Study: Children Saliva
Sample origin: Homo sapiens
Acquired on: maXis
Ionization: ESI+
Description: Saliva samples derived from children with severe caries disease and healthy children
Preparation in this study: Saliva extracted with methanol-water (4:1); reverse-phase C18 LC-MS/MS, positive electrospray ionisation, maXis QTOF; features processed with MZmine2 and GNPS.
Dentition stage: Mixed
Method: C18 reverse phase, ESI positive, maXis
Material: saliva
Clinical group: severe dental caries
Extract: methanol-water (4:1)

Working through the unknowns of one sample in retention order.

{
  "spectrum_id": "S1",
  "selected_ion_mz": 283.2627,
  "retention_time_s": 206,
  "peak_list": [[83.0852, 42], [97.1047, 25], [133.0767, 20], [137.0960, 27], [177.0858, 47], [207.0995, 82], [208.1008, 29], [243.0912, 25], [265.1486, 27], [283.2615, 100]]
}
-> Tentative composition C18H35O2+. This scan alone may not settle the call. Some main peaks are unassigned, so the spectrum may be mixed.

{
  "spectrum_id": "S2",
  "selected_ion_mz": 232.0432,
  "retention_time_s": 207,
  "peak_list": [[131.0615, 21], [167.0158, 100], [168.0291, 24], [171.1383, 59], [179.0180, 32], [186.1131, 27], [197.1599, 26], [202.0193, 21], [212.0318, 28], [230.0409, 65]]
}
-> Tentative composition C9H11FNO3S+. This scan alone may not settle the call. Some main peaks are unassigned, so the spectrum may be mixed.

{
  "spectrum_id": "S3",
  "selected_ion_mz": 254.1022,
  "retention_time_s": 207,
  "peak_list": [[85.0978, 10], [89.0811, 10], [149.0021, 9], [149.0258, 80], [150.0259, 21], [191.0377, 10], [191.1044, 8], [237.0764, 100, "C12H13O5+ loss of NH3"], [238.0760, 13], [249.0933, 8]]
}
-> Tentative composition C12H16NO5+. This scan alone may not settle the call. Confidence 0.78.
